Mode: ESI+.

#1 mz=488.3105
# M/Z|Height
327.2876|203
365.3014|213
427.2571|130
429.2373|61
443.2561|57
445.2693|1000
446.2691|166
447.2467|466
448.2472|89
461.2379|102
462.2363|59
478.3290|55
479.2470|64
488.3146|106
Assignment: The ion is C23H48NNaO6P+. This ion alone may not settle the call. Retention 7.3 min.

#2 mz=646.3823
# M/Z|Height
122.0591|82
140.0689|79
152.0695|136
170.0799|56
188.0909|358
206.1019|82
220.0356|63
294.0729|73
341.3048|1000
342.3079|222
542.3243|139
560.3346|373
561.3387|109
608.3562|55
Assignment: Small ions: 170.0799 C8H12NO3+, 152.0695 C8H10NO2+, 122.0591 C7H8NO+. No confident formula. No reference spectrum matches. Retention 7.4 min.

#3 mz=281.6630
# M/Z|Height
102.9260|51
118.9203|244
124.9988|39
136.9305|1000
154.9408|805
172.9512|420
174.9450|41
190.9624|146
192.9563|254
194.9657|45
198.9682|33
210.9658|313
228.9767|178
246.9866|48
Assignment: Likely inorganic or metal-containing ion. (p = 0.80). Retention 7.6 min.

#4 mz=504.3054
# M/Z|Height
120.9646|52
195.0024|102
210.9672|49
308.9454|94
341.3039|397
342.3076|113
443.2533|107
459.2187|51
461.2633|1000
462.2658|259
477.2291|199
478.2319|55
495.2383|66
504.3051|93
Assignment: The ion is C23H48NNaO7P+. A better scan would help confirm this. Retention 7.6 min.

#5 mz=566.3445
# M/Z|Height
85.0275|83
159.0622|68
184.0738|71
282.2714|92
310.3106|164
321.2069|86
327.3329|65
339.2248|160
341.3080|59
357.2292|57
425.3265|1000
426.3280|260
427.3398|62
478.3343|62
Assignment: The ion is C27H53NO9P+. A better scan would help confirm this. Retention 7.9 min.

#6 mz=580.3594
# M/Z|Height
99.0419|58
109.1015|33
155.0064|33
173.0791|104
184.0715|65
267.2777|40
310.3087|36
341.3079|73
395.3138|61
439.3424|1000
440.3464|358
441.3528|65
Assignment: The ion is C28H55NO9P+. A better scan would help confirm this. Retention 8.0 min.

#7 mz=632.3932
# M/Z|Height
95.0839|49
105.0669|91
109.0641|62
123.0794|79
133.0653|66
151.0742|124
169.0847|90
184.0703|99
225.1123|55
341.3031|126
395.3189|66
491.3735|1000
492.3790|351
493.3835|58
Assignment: Small ions: 123.0794 C8H11O+, 109.0641 C7H9O+. No confident formula. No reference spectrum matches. Retention 8.3 min.

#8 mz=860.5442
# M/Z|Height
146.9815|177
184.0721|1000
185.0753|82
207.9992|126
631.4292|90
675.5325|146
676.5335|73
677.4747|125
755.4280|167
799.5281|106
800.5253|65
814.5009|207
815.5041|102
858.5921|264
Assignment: Ion C48H79NO10P+, likely [M+H]+ of C48H78NO10P; structure open. Likely class: Glycerophospholipids. (p = 0.76). Retention 9.6 min.

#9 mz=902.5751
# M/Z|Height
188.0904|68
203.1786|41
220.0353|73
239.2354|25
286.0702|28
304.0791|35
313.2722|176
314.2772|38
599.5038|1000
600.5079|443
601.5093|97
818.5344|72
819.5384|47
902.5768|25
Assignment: Ion C47H85NO13P+, likely [M+H]+ of C47H84NO13P; structure open. Retention 10.6 min.

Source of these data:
Source given for the study: food metagenome
Instrument: maXis
Study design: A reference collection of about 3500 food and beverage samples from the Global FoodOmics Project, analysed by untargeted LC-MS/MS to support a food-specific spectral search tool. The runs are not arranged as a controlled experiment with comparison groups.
Extract: ethanol
Material: food and beverage
Method: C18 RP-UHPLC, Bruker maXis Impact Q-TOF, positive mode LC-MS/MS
Dataset: Global Foodomics dataset 3500
Accession: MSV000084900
